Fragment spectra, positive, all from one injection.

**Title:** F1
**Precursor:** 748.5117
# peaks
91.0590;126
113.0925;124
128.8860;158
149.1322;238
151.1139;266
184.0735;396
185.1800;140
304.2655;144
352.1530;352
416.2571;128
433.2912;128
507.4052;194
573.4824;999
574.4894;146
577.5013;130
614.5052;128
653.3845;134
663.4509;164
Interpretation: Tentatively the lipid PS 33:1 (C39H74NO10P, [M+H]+). (p = 0.57). Eluted at 9.6 min.
Peaks: 149.1322: C11H17+; 416.2571: C21H39NO5P+; 507.4052: C31H55O5+; 577.5013: C33H69O7+

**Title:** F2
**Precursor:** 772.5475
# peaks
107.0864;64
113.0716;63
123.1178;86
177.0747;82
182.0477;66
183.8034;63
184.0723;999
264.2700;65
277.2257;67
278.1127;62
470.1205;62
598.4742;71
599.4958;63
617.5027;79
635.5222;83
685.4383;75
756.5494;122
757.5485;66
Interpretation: Probably PC 34:3;O, C42H78NO9P, as [M+H]+. (p = 0.74). Eluted at 9.9 min.
Peaks: 107.0864: C8H11+; 123.1178: C9H15+; 177.0747: C7H13O5+; 264.2700: C18H34N+; 617.5027: C39H70O3P+; 635.5222: C39H71O6+

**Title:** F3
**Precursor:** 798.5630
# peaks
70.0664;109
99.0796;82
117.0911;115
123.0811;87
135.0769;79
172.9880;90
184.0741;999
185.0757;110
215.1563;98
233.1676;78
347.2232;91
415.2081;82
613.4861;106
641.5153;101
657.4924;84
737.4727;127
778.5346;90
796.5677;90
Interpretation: Ion C44H81NO9P+, likely [M+H]+ of C44H80NO9P; structure open. Likely class: Glycerophospholipids. (p = 0.74). Eluted at 10.0 min.
Peaks: 99.0796: C6H11O+; 117.0911: C6H13O2+; 123.0811: C8H11O+; 347.2232: C21H31O4+

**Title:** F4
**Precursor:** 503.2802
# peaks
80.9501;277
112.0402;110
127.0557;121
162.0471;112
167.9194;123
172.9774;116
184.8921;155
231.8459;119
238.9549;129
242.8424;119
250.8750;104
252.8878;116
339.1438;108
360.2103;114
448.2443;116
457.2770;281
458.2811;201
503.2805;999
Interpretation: Losses from the precursor: CH2O2 to 457.2770. By mass alone: 112.0402 C5H6NO2+. Eluted at 11.4 min.

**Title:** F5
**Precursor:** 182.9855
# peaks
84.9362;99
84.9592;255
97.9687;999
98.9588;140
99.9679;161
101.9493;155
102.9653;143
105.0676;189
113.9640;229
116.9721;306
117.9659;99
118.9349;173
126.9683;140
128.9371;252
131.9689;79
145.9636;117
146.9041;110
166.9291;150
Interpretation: Reads as inorganic or metal-containing ion. (p = 0.65). Eluted at 13.6 min.

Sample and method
Species: Mus musculus
Acquired on: maXis
Study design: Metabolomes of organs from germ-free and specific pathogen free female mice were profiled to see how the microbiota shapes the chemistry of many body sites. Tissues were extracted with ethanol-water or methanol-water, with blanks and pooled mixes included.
Run details: health: healthy; genotype: specific pathogen free; method: extraction ethanol-water (9:1); C18 positive ESI; extract: ethanol-water (9:1); sex: female
Project: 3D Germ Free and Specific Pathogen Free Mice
